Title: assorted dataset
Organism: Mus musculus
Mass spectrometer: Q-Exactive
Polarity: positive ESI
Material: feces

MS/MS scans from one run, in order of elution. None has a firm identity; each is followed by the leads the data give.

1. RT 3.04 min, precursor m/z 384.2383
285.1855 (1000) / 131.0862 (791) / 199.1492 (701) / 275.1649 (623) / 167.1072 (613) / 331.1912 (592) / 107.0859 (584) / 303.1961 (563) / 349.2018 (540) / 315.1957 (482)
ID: Tentatively CC1CCC2(C)C(CC(O)C(O)C23CO3)C1(C)CCC1=CC(O)OC1=O or a related isomer (C20H30O6, [M+NH4]+). Confidence 0.55.
Assigned peaks: 107.0859 C8H11+; 131.0862 C10H11+; 167.1072 C10H15O2+; 199.1492 C15H19+; 275.1649 C17H23O3+; 285.1855 C19H25O2+ (CH9NO4 lost); 303.1961 C19H27O3+ (CH7NO3 lost); 331.1912 C20H27O4+ (2 H2O + NH3 lost); 349.2018 C20H29O5+ (H2O + NH3 lost)
Candidates for C20H30O6 [M+NH4]+, with the chance of each: CC1CCC2(C)C(CC(O)C(O)C23CO3)C1(C)CCC1=CC(O)OC1=O (0.40); CC1(C(=O)O)CCCC2(C)C1C(C(=O)O)C13CC(CO)C(O)(CCC21)C3 (0.05); Aphidicolin A15, CC1(C(=O)O)C(O)CCC2(C)C1CCC1CC3CC12CCC3(O)C(=O)O (0.03); something else (0.52)

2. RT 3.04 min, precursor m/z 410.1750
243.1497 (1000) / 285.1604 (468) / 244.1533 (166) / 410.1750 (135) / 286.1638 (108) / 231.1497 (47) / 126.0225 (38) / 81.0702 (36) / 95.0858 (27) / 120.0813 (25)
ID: Tentative composition C19H28N3O5S+. Confidence 0.58.
Assigned peaks: 231.1497 C14H19N2O+; 243.1497 C15H19N2O+; 285.1604 C17H21N2O2+; 410.1750 precursor

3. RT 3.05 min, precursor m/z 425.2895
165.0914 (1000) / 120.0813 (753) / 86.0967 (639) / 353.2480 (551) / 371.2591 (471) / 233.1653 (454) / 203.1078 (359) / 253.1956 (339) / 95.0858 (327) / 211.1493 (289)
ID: Mass differences fit 3 H2O to 371.2591. Low-mass fragments fit 120.0813 C8H10N+, 95.0858 C7H11+, 86.0967 C5H12N+. Commonly read as 120.0813 (phenylalanine immonium), 86.0967 (leucine or isoleucine immonium), though other structures fit. No formula scored well. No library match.

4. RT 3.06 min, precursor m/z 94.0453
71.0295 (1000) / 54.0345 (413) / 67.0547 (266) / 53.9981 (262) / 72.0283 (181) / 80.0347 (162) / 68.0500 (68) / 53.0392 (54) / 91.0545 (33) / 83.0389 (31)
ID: No formula scored well. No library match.

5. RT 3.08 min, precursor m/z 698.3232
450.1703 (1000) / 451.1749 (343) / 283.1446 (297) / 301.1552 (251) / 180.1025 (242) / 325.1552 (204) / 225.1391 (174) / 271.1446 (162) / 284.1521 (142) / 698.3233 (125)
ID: Likely formula C35H47N5O8S ([M+H]+, ion C35H48N5O8S+). Class: Tetrapyrroles and derivatives. Confidence 0.85.
Assigned peaks: 180.1025 C10H14NO2+; 450.1703 C21H28N3O6S+; 698.3233 precursor

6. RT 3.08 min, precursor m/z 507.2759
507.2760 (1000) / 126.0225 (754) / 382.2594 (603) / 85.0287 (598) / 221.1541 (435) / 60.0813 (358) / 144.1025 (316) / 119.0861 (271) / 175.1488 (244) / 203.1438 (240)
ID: Likely formula C23H42N2O8S ([M+H]+, ion C23H43N2O8S+). Confidence 0.78.
Assigned peaks: 60.0813 C3H10N+; 85.0287 C4H5O2+; 119.0861 C9H11+; 126.0225 C2H8NO3S+; 144.1025 C7H14NO2+; 175.1488 C13H19+; 203.1438 C14H19O+; 221.1541 C14H21O2+; 382.2594 C21H36NO5+; 507.2760 precursor
Candidates for C23H42N2O8S [M+H]+, with the chance of each: C[N+](C)(C)CC(CC(=O)[O-])OC(=O)CCCCCCCC=CCCCC(=O)NCCS(=O)(=O)O (in silico) (0.11); something else (0.89)

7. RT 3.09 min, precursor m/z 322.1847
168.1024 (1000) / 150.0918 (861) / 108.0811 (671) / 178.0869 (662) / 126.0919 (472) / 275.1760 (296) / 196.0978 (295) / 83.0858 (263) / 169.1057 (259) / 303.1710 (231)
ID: Likely formula C17H24N2O4 ([M+H]+, ion C17H25N2O4+). The selected precursor is its M+1 isotope peak. Confidence 0.81.

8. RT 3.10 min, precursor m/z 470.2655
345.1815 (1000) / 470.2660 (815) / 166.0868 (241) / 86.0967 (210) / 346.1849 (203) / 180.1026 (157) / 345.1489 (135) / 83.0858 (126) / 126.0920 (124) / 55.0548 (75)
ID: Low-mass fragments fit 126.0920 C7H12NO+, 86.0967 C5H12N+, 83.0858 C6H11+, 55.0548 C4H7+. Commonly read as 86.0967 (leucine or isoleucine immonium), though other structures fit. Ranked ion formulas (unconfirmed): C26H36N3O5+ 0.48. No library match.

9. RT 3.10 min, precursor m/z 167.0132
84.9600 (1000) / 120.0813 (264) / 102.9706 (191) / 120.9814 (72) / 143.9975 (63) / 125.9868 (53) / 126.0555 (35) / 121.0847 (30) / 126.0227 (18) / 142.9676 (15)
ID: Probably not a sample metabolite as such: calcium adduct ion, CaC5H7N2O2+. Confidence 0.86.

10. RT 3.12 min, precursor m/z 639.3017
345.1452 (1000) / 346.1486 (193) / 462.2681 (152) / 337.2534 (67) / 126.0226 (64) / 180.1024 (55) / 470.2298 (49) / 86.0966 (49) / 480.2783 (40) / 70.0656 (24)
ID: Tentative composition C33H43N4O9+. Confidence 0.59.
Assigned peaks: 86.0966 C5H12N+; 180.1024 C10H14NO2+; 337.2534 C24H33O+; 345.1452 C18H21N2O5+; 470.2298 C25H32N3O6+

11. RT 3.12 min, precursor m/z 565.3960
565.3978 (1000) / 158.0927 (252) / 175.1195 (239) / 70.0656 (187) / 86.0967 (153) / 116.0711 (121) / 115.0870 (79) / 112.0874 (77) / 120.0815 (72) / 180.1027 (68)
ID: Tentatively Arg-CA, CC(CCC(=O)NC(CCCNC(=N)N)C(=O)O)C1CCC2C3C(O)CC4CC(O)CCC4(C)C3CC(O)C12C or a related isomer (C30H52N4O6, [M+H]+). Confidence 0.62.
Assigned peaks: 70.0656 C4H8N+; 86.0967 C5H12N+; 112.0874 C5H10N3+; 115.0870 C5H11N2O+; 116.0711 C5H10NO2+; 120.0815 C8H10N+; 158.0927 C6H12N3O2+; 175.1195 C6H15N4O2+; 180.1027 C10H14NO2+; 565.3978 precursor

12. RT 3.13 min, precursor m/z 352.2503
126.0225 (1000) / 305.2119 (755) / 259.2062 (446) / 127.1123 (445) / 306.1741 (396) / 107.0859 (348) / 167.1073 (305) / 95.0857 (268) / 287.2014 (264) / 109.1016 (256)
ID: Likely formula C20H30O4 ([M+NH4]+, ion C20H34NO4+). Confidence 0.93.
Assigned peaks: 95.0857 C7H11+; 107.0859 C8H11+; 109.1016 C8H13+; 127.1123 C8H15O+; 167.1073 C10H15O2+; 259.2062 C18H27O+ (C2H7NO3 lost); 287.2014 C19H27O2+ (CH7NO2 lost); 305.2119 C19H29O3+ (CH5NO lost)
Candidates for C20H30O4 [M+NH4]+, with the chance of each: 9,13-Epidioxy-8(14)-abieten-18-oic acid, CC(C)C12C=C3CCC4C(C)(C(=O)O)CCCC4(C)C3(CC1)OO2 (0.14); something else (0.86)

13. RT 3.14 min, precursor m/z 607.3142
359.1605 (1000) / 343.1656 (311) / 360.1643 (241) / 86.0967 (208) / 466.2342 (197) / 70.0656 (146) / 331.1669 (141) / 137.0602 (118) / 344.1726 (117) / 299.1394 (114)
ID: Likely formula C33H42N4O7 ([M+H]+, ion C33H43N4O7+). Class: Tetrapyrroles and derivatives. Confidence 0.77.
Assigned peaks: 70.0656 C4H8N+; 86.0967 C5H12N+; 137.0602 C8H9O2+; 299.1394 C17H19N2O3+; 331.1669 C18H23N2O4+; 343.1656 C19H23N2O4+; 344.1726 C16H26NO7+; 359.1605 C19H23N2O5+; 466.2342 C26H32N3O5+

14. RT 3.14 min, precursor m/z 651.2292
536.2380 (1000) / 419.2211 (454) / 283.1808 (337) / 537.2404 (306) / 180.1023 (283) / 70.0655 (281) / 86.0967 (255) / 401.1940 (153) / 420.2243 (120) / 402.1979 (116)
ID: Low-mass fragments fit 86.0967 C5H12N+, 70.0655 C4H8N+. Commonly read as 70.0655 (proline immonium), though other structures fit. No formula scored well. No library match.

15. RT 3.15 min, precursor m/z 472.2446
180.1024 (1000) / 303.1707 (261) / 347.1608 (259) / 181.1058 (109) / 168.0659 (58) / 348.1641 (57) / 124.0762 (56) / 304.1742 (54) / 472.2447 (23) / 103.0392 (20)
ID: Low-mass fragments fit 168.0659 C8H10NO3+, 124.0762 C7H10NO+. No formula scored well. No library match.

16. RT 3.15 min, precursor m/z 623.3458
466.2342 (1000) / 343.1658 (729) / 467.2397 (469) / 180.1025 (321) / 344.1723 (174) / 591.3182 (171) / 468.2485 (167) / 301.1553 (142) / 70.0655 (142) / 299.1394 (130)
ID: Tentative composition C34H47N4O7+. Confidence 0.66.
Assigned peaks: 70.0655 C4H8N+; 180.1025 C10H14NO2+; 299.1394 C17H19N2O3+; 301.1553 C17H21N2O3+; 343.1658 C19H23N2O4+; 344.1723 C16H26NO7+; 466.2342 C26H32N3O5+; 591.3182 C33H43N4O6+ (CH4O lost)

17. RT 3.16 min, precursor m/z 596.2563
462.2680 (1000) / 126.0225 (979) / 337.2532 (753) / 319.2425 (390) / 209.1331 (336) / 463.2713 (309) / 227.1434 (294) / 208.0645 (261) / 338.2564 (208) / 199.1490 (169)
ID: Composition C26H46NO10S2+; not identified further. Class: Steroids and steroid derivatives. Confidence 0.97.
Assigned peaks: 126.0225 C2H8NO3S+; 199.1490 C15H19+; 208.0645 C7H14NO4S+; 209.1331 C16H17+; 227.1434 C16H19O+; 319.2425 C24H31+; 337.2532 C24H33O+

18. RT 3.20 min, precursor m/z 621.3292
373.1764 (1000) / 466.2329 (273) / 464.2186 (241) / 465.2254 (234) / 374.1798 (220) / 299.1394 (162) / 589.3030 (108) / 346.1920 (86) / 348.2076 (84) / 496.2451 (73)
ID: Tentative composition C34H45N4O7+. Confidence 0.74.
Assigned peaks: 299.1394 C17H19N2O3+; 346.1920 C22H24N3O+; 348.2076 C22H26N3O+; 373.1764 C20H25N2O5+; 464.2186 C26H30N3O5+; 465.2254 C26H31N3O5+•; 466.2329 C26H32N3O5+; 496.2451 C27H34N3O6+; 589.3030 C33H41N4O6+ (CH4O lost)

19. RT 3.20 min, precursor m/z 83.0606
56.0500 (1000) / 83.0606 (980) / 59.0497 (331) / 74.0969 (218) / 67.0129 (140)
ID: Tentatively Fomepizole, Cc1cn[nH]c1 (C4H6N2, [M+H]+). Confidence 0.56.
Assigned peaks: 56.0500 C3H6N+ (HCN lost); 83.0606 precursor
Candidates for C4H6N2 [M+H]+, with the chance of each: Fomepizole, Cc1cn[nH]c1 (0.56); 4-methylimidazole, Cc1cnc[nH]1 (0.07); 1-Methylimidazole, Cn1ccnc1 (0.04); something else (0.33)

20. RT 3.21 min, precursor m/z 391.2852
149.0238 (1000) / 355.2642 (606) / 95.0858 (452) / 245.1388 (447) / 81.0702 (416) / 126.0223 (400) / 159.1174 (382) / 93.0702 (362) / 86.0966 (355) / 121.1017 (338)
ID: Mass differences fit 2 H2O to 355.2642. Low-mass fragments fit 159.1174 C12H15+, 121.1017 C9H13+, 95.0858 C7H11+, 93.0702 C7H9+, 86.0966 C5H12N+, 81.0702 C6H9+. Commonly read as 86.0966 (leucine or isoleucine immonium), though other structures fit. No formula scored well. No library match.

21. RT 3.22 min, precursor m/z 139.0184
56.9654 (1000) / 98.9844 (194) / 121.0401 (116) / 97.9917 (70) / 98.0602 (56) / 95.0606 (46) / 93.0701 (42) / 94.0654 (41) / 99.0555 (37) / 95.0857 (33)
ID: Likely inorganic or metal-containing ion. A better scan would help confirm this. Confidence 0.78.

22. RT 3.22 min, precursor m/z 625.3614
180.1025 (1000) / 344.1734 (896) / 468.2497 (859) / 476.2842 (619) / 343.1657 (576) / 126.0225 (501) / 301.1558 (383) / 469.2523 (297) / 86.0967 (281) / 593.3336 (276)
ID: Likely formula C34H48N4O7 ([M+H]+, ion C34H49N4O7+). Class: Tetrapyrroles and derivatives. A better scan would help confirm this. Confidence 0.90.
Assigned peaks: 86.0967 C5H12N+; 180.1025 C10H14NO2+; 301.1558 C17H21N2O3+; 343.1657 C19H23N2O4+; 344.1734 C19H24N2O4+•; 468.2497 C26H34N3O5+; 476.2842 C33H36N2O+•; 593.3336 C33H45N4O6+ (CH4O lost)

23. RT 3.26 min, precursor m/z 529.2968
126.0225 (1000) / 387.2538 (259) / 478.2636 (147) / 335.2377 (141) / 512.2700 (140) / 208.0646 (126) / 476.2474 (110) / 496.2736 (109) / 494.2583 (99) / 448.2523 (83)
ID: Tentative composition C26H45N2O7S+. Another ion of the same compound would help confirm this. Confidence 0.56.
Assigned peaks: 126.0225 C2H8NO3S+; 208.0646 C7H14NO4S+; 387.2538 C24H35O4+; 448.2523 C25H38NO4S+ (CH7NO3 lost); 476.2474 C26H38NO5S+ (2 H2O + NH3 lost); 494.2583 C26H40NO6S+ (H2O + NH3 lost); 512.2700 C26H42NO7S+ (NH3 lost)

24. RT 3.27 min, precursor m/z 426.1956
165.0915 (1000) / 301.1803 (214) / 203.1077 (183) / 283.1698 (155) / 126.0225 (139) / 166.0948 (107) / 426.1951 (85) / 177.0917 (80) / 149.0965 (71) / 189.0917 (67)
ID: Likely formula C21H31NO6S ([M+H]+, ion C21H32NO6S+). Confidence 0.83.
Assigned peaks: 126.0225 C2H8NO3S+; 149.0965 C10H13O+; 165.0915 C10H13O2+; 177.0917 C11H13O2+; 189.0917 C12H13O2+; 203.1077 C13H15O2+; 283.1698 C19H23O2+; 301.1803 C19H25O3+; 426.1951 precursor

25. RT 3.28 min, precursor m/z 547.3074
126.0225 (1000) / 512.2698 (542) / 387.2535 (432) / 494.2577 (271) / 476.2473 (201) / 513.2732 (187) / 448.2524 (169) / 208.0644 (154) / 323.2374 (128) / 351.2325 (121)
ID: Mass differences fit H2O + NH3 to 512.2698. Ranked ion formulas (unconfirmed): C26H47N2O8S+ 0.11. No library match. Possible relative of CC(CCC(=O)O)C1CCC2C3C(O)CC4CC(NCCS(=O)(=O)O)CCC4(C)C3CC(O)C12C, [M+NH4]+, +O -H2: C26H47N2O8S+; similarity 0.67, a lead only.

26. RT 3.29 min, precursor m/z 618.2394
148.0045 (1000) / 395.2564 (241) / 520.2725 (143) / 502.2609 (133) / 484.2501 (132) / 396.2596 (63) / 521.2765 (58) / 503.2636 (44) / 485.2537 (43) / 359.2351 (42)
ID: Tentatively 3-Sulfocholyltaurine, CC(CCC(=O)NCCS(=O)(=O)O)C1CCC2C3C(O)CC4CC(OS(=O)(=O)O)CCC4(C)C3CC(O)C12C or a related isomer (C26H45NO10S2, [M+Na]+). Class: Steroids and steroid derivatives. Confidence 0.52.
Assigned peaks: 148.0045 C2H7NNaO3S+; 502.2609 C25H42O8S+•; 520.2725 C26H43NNaO6S+ (H2O4S lost)
Candidates for C26H45NO10S2 [M+Na]+, with the chance of each: 3-Sulfocholyltaurine, CC(CCC(=O)NCCS(=O)(=O)O)C1CCC2C3C(O)CC4CC(OS(=O)(=O)O)CCC4(C)C3CC(O)C12C (0.14); CC(CCC(=O)NCCS(=O)(=O)O)C1CCC2C3C(OS(=O)(=O)O)CC4CC(O)CCC4(C)C3CC(O)C12C (0.09); CC(CCC(=O)NCCS(=O)(=O)O)C1CCC2C3C(OS(=O)(=O)O)C(O)C4CC(O)CCC4(C)C3CCC12C (0.07); something else (0.70)

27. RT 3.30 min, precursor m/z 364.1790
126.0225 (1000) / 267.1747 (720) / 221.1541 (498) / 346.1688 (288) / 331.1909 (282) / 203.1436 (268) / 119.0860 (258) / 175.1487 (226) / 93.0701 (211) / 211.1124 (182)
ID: A weak lead: FA 14:2;O2 amide of taurine, C16H29NO6S, [M+H]+. Confidence 0.67.
Assigned peaks: 93.0701 C7H9+; 119.0860 C9H11+; 126.0225 C2H8NO3S+; 175.1487 C13H19+; 203.1436 C14H19O+; 211.1124 C15H15O+; 221.1541 C14H21O2+; 346.1688 C16H28NO5S+ (H2O lost)

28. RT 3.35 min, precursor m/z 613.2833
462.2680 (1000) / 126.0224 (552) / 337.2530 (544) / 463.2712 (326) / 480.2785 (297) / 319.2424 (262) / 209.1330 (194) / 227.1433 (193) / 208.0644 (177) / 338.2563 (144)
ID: Tentatively 3-Sulfocholyltaurine, CC(CCC(=O)NCCS(=O)(=O)O)C1CCC2C3C(O)CC4CC(OS(=O)(=O)O)CCC4(C)C3CC(O)C12C or a related isomer (C26H45NO10S2, [M+NH4]+). Class: Steroids and steroid derivatives. Confidence 0.52.
Assigned peaks: 126.0224 C2H8NO3S+; 208.0644 C7H14NO4S+; 227.1433 C16H19O+
Candidates for C26H45NO10S2 [M+NH4]+, with the chance of each: 3-Sulfocholyltaurine, CC(CCC(=O)NCCS(=O)(=O)O)C1CCC2C3C(O)CC4CC(OS(=O)(=O)O)CCC4(C)C3CC(O)C12C (0.28); CC(CCC(=O)NCCS(=O)(=O)O)C1CCC2C3C(OS(=O)(=O)O)CC4CC(O)CCC4(C)C3CC(O)C12C (0.14); CC(CCC(=O)NCCS(=O)(=O)O)C1CCC2C3C(O)CC4CC(O)CCC4(C)C3CC(OS(=O)(=O)O)C12C (in silico) (0.03); something else (0.55)

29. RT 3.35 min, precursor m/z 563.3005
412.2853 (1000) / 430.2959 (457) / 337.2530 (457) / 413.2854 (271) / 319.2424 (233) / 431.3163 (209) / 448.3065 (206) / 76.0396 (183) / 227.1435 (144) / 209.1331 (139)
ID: Composition C26H47N2O9S+; not identified further.

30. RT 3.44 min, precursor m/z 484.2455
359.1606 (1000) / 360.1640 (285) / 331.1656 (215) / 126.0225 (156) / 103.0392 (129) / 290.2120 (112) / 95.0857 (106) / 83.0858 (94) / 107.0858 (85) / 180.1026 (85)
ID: Composition C26H34N3O6+; not identified further. Class: Tetrapyrroles and derivatives. A better scan would help confirm this. Confidence 0.94.
Assigned peaks: 83.0858 C6H11+; 95.0857 C7H11+; 103.0392 C4H7O3+; 107.0858 C8H11+; 180.1026 C10H14NO2+; 290.2120 C18H28NO2+; 331.1656 C18H23N2O4+; 359.1606 C19H23N2O5+
